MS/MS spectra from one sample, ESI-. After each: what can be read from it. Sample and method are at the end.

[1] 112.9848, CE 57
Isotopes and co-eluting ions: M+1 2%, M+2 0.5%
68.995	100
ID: [M-H]- of C2HF3O2; best candidate, uncertain: Trifluoroacetic acid, O=C(O)C(F)(F)F. Estimated probability 0.60. Retention 2.2 min.
Chance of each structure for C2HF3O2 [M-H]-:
60% Trifluoroacetic acid, O=C(O)C(F)(F)F
40% not listed
Assigned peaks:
68.995: CF3- loss of CO2

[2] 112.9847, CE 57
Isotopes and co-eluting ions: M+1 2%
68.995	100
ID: [M-H]- of C2HF3O2; best candidate, uncertain: Trifluoroacetic acid, O=C(O)C(F)(F)F. Estimated probability 0.60. Retention 2.6 min.
Chance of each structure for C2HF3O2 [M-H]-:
60% Trifluoroacetic acid, O=C(O)C(F)(F)F
40% not listed
Assigned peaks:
68.995: CF3- loss of CO2

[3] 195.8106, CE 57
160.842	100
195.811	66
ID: Likely inorganic or metal-containing ion. This scan alone may not settle the call. Estimated probability 0.78. Retention 2.2 min.

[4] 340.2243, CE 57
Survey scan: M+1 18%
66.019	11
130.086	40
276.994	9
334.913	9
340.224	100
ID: [M-H]- of C17H31N3O4; a weak lead is diprotin A, CCC(C)C(N)C(=O)N1CCCC1C(=O)NC(C(=O)O)C(C)CC or something close to it. This scan alone may not settle the call. Estimated probability 0.55. Retention 2.0 min.
Chance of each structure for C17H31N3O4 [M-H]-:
55% diprotin A, CCC(C)C(N)C(=O)N1CCCC1C(=O)NC(C(=O)O)C(C)CC
4% Leu-Pro-Ile, CCC(C)C(NC(=O)C1CCCN1C(=O)C(N)CC(C)C)C(=O)O
3% Ile-Pro-Leu, CCC(C)C(N)C(=O)N1CCCC1C(=O)NC(CC(C)C)C(=O)O
3% CCC(C)C(N)C(=O)N1CCCC1C(=O)NC(C(=O)O)C(C)(C)C
35% not listed
Assigned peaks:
340.224: C17H30N3O4- precursor
130.086: C6H12NO2-

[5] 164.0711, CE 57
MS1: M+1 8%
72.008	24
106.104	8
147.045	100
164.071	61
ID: Ion C9H10NO2-, likely [M-H]- of C9H11NO2; structure open. Estimated probability 0.80. Retention 2.0 min.
Chance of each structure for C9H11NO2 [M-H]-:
30% Phenylalanine, NC(Cc1ccccc1)C(=O)O
70% not listed
Assigned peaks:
164.071: C9H10NO2- precursor
147.045: C9H7O2- loss of NH3
72.008: C2H2NO2- loss of C7H8

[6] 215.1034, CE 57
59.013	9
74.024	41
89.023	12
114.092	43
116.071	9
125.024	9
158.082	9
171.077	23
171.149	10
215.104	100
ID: Ion C9H15N2O4-, likely [M-H]- of C9H16N2O4; structure open. Estimated probability 0.88. The spectrum may be mixed. Retention 2.4 min.
Assigned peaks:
215.104: C9H15N2O4- precursor
171.077: C7H11N2O3- loss of C2H4O
158.082: C7H12NO3- loss of C2H3NO
125.024: C6H5O3- loss of C3H10N2O
116.071: C5H10NO2- loss of C4H5NO2
114.092: C6H12NO-
89.023: C3H5O3-
74.024: C2H4NO2-
59.013: C2H3O2-

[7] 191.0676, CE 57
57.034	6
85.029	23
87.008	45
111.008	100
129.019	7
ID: Tentative composition C6H11N2O5-. Estimated probability 0.80. The spectrum may be mixed. Retention 2.7 min.
Assigned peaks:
129.019: C5H5O4- loss of CH6N2O
111.008: C5H3O3- loss of CH8N2O2
87.008: C3H3O3-
85.029: C4H5O2-
57.034: C3H5O-

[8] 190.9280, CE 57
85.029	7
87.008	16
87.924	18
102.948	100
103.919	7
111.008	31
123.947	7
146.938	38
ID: Likely inorganic or metal-containing ion. Estimated probability 0.80. Retention 2.1 min.

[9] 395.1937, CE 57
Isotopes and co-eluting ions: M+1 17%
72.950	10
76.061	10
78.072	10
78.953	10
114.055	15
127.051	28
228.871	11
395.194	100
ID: Composition C18H27N4O6-; not identified further. This scan alone may not settle the call. Retention 2.2 min.

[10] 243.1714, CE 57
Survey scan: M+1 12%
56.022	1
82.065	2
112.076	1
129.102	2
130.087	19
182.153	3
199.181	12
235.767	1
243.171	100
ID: Ion C12H23N2O3-, likely [M-H]- of C12H24N2O3; structure open. Estimated probability 1.00. Retention 2.0 min.
Chance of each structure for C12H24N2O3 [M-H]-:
30% Leucylleucine, CC(C)CC(N)C(=O)NC(CC(C)C)C(=O)O
13% H-Leu-Ile-OH, CCC(C)C(NC(=O)C(N)CC(C)C)C(=O)O
5% H-Ile-Leu-OH, CCC(C)C(N)C(=O)NC(CC(C)C)C(=O)O
4% Isoleucylisoleucine, CCC(C)C(N)C(=O)NC(C(=O)O)C(C)CC
48% not listed
Assigned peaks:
243.171: C12H23N2O3- precursor
199.181: C11H23N2O- loss of CO2
182.153: C11H20NO- loss of CH3NO2
130.087: C6H12NO2-
129.102: C6H13N2O-
112.076: C6H10NO-
82.065: C5H8N-

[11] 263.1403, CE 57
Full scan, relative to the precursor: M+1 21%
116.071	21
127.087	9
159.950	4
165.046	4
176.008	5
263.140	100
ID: Likely Phenylalanylvaline, CC(C)C(NC(=O)C(N)Cc1ccccc1)C(=O)O or a close isomer (C14H20N2O3, [M-H]-). This scan alone may not settle the call. Estimated probability 0.72. Retention 2.0 min.
Chance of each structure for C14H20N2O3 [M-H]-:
72% Phenylalanylvaline, CC(C)C(NC(=O)C(N)Cc1ccccc1)C(=O)O
28% not listed
Assigned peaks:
263.140: C14H19N2O3- precursor
127.087: C6H11N2O-
116.071: C5H10NO2-

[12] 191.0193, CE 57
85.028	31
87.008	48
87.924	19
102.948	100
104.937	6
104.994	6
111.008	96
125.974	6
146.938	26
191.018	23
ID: [M-H]- of C6H8O7, probably Citric acid, O=C(O)CC(O)(CC(=O)O)C(=O)O. Estimated probability 0.87. The spectrum may be mixed. Retention 2.2 min.
Chance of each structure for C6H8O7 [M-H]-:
87% Citric acid, O=C(O)CC(O)(CC(=O)O)C(=O)O
13% not listed
Assigned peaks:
191.018: C6H7O7- precursor
111.008: C5H3O3- loss of CH4O4
87.008: C3H3O3-
85.028: C4H5O2-

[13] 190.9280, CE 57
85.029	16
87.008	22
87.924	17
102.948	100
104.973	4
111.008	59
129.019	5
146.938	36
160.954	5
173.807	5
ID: Likely inorganic or metal-containing ion. Estimated probability 0.80. Retention 2.0 min.

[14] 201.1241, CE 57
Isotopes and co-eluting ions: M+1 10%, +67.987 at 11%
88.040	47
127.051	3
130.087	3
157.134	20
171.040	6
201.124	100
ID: Likely Ala-Leu, CC(C)CC(NC(=O)C(C)N)C(=O)O or a close isomer (C9H18N2O3, [M-H]-). Likely class: Carboxylic acids and derivatives. Estimated probability 0.75. Retention 2.6 min.
Chance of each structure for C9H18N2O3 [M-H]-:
75% Ala-Leu, CC(C)CC(NC(=O)C(C)N)C(=O)O
3% Ala-Ile, CCC(C)C(NC(=O)C(C)N)C(=O)O
22% not listed
Assigned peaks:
201.124: C9H17N2O3- precursor
157.134: C8H17N2O- loss of CO2
130.087: C6H12NO2- loss of C3H5NO
127.051: C5H7N2O2- loss of C4H10O
88.040: C3H6NO2-

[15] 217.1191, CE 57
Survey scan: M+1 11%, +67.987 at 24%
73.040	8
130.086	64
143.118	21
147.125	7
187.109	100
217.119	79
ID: Likely Serylleucine, CC(C)CC(NC(=O)C(N)CO)C(=O)O or a close isomer (C9H18N2O4, [M-H]-). Estimated probability 0.72. Retention 2.5 min.
Chance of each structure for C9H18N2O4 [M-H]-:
39% Serylleucine, CC(C)CC(NC(=O)C(N)CO)C(=O)O
12% Ser-Ile, CCC(C)C(NC(=O)C(N)CO)C(=O)O
49% not listed
Assigned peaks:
217.119: C9H17N2O4- precursor
187.109: C8H15N2O3- loss of CH2O
143.118: C7H15N2O- loss of C2H2O3
130.086: C6H12NO2- loss of C3H5NO2
73.040: C2H5N2O-

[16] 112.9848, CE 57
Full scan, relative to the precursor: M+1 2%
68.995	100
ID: [M-H]- of C2HF3O2, probably Trifluoroacetic acid, O=C(O)C(F)(F)F. Likely class: Carboxylic acids and derivatives. Estimated probability 0.82. Retention 2.4 min.
Chance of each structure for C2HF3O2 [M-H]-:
82% Trifluoroacetic acid, O=C(O)C(F)(F)F
18% not listed
Assigned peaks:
68.995: CF3- loss of CO2

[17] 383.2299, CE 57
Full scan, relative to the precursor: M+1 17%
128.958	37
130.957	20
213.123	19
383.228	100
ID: Composition C18H31N4O5-; not identified further. This scan alone may not settle the call. Retention 2.3 min.

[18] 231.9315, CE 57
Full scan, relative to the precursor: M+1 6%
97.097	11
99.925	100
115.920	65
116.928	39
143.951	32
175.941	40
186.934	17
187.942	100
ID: Likely inorganic or metal-containing ion. Estimated probability 0.80. Retention 2.6 min.

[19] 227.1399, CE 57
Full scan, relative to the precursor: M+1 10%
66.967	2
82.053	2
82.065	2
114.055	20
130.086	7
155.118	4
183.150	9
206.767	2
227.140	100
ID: [M-H]- of C11H20N2O3; a weak lead is H-Ile-Pro-OH, CCC(C)C(N)C(=O)N1CCCC1C(=O)O or something close to it. Estimated probability 0.50. Retention 2.3 min.
Chance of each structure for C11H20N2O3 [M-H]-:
30% Leucylproline, CC(C)CC(N)C(=O)N1CCCC1C(=O)O
18% H-Ile-Pro-OH, CCC(C)C(N)C(=O)N1CCCC1C(=O)O
52% not listed
Assigned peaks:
227.140: C11H19N2O3- precursor
183.150: C10H19N2O- loss of CO2
155.118: C8H15N2O- loss of C3H4O2
130.086: C6H12NO2- loss of C5H7NO
114.055: C5H8NO2-
82.065: C5H8N-

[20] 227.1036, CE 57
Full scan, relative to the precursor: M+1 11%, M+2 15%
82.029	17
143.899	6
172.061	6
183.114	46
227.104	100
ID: Composition C10H15N2O4-; not identified further. This scan alone may not settle the call. Estimated probability 0.98. Retention 2.1 min.
Assigned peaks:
227.104: C10H15N2O4- precursor
183.114: C9H15N2O2- loss of CO2
172.061: C7H10NO4- loss of C3H5N
82.029: C4H4NO-

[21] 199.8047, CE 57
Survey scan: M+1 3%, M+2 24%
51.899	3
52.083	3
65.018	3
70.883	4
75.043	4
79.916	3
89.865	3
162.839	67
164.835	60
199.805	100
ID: Likely inorganic or metal-containing ion. Estimated probability 0.65. Retention 2.3 min.

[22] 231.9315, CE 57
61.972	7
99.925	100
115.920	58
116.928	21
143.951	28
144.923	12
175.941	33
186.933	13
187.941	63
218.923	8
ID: Likely inorganic or metal-containing ion. Estimated probability 0.80. Retention 2.7 min.

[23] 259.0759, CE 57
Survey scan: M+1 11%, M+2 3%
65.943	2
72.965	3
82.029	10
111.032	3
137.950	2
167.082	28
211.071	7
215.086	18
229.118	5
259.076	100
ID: Likely PyroGlu-Met, CSCCC(NC(=O)C1CCC(=O)N1)C(=O)O or a close isomer (C10H16N2O4S, [M-H]-). Estimated probability 0.70. Retention 2.0 min.
Chance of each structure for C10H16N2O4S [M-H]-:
70% PyroGlu-Met, CSCCC(NC(=O)C1CCC(=O)N1)C(=O)O
30% not listed
Assigned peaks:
259.076: C10H15N2O4S- precursor
215.086: C9H15N2O2S- loss of CO2
211.071: C9H11N2O4- loss of CH4S
167.082: C8H11N2O2- loss of C2H4O2S
82.029: C4H4NO-

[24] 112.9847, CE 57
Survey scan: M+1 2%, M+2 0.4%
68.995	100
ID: [M-H]- of C2HF3O2; best candidate, uncertain: Trifluoroacetic acid, O=C(O)C(F)(F)F. Estimated probability 0.60. Retention 2.5 min.
Chance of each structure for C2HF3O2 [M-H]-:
60% Trifluoroacetic acid, O=C(O)C(F)(F)F
40% not listed
Assigned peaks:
68.995: CF3- loss of CO2

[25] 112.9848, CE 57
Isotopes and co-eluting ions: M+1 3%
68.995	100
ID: [M-H]- of C2HF3O2; best candidate, uncertain: Trifluoroacetic acid, O=C(O)C(F)(F)F. Estimated probability 0.60. Retention 2.3 min.
Chance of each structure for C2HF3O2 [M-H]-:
60% Trifluoroacetic acid, O=C(O)C(F)(F)F
40% not listed
Assigned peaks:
68.995: CF3- loss of CO2

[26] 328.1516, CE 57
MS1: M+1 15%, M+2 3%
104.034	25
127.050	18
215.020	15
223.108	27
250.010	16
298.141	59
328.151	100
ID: Ion C14H22N3O6-, likely [M-H]- of C14H23N3O6; structure open. This scan alone may not settle the call. Estimated probability 0.70. Retention 2.3 min.
Assigned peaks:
328.151: C14H22N3O6- precursor
298.141: C13H20N3O5- loss of CH2O
223.108: C11H15N2O3-
127.050: C5H7N2O2-
104.034: C3H6NO3-

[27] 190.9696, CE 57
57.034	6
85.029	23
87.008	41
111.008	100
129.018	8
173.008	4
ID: Not annotated. The spectrum may be mixed. Retention 2.7 min.

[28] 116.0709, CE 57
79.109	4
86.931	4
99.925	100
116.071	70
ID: Composition C5H10NO2-; not identified further. This scan alone may not settle the call. The spectrum may be mixed. Retention 2.6 min.

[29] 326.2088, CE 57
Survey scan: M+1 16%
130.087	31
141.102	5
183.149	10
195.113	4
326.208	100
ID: Ion C16H28N3O4-, likely [M-H]- of C16H29N3O4; structure open. Estimated probability 0.99. Retention 2.1 min.
Chance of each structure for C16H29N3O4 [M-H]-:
18% Diprotin B, CC(C)CC(NC(=O)C1CCCN1C(=O)C(N)C(C)C)C(=O)O
18% CCC(C)C(NC(=O)C1CCCN1C(=O)C(N)C(C)C)C(=O)O
64% not listed
Assigned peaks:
326.208: C16H28N3O4- precursor
195.113: C10H15N2O2-
183.149: C10H19N2O-
141.102: C7H13N2O-
130.087: C6H12NO2-

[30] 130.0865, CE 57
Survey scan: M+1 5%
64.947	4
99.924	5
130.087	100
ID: Tentative composition C6H12NO2-. This scan alone may not settle the call. Retention 2.7 min.

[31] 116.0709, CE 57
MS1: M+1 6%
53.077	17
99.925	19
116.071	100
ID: Composition C5H10NO2-; not identified further. This scan alone may not settle the call. Retention 2.1 min.

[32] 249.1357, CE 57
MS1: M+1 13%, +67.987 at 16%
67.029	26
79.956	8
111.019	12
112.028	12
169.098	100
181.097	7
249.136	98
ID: [M-H]- of C12H18N4O2; a weak lead is Cyclo(histidyl-leucyl), CC(C)CC1NC(=O)C(Cc2cnc[nH]2)NC1=O or something close to it. Estimated probability 0.66. Retention 2.1 min.
Chance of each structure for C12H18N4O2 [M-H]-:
66% Cyclo(histidyl-leucyl), CC(C)CC1NC(=O)C(Cc2cnc[nH]2)NC1=O
34% not listed
Assigned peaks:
249.136: C12H17N4O2- precursor
181.097: C9H13N2O2- loss of C3H4N2
169.098: C8H13N2O2- loss of C4H4N2
111.019: C4H3N2O2-
67.029: C3H3N2-

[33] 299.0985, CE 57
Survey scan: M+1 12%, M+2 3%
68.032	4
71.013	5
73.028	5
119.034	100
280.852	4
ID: Neutral losses: C6H12O6 to 119.034. Candidate ion formulas, none certain: C10H19O10- 0.72; C11H15N4O6- 0.27. Under C10H19O10-: peaks explained: 119.034 C4H7O4-, 73.028 C3H5O2-, 71.013 C3H3O2-. Retention 2.4 min.

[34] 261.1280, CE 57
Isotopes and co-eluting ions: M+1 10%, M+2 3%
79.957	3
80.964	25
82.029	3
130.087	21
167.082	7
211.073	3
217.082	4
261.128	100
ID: Tentative composition C11H21N2O3S-. Estimated probability 0.64. Retention 2.1 min.
Chance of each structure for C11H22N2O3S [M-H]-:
15% methionylisoleucine, CCC(C)C(NC(=O)C(N)CCSC)C(=O)O
7% Met-Leu, CSCCC(N)C(=O)NC(CC(C)C)C(=O)O
78% not listed
Assigned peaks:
261.128: C11H21N2O3S- precursor
167.082: C8H11N2O2- loss of C3H10OS
130.087: C6H12NO2-
82.029: C4H4NO-
80.964: HO3S-

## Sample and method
Acquired on: Thermo Q Exactive HF hybrid Orbitrap
Run type: medium control
Dose: 20 µM
Medium: Brain Heart Infusion
Treatment: Amisulpride
Material: bacterial growth medium
Title: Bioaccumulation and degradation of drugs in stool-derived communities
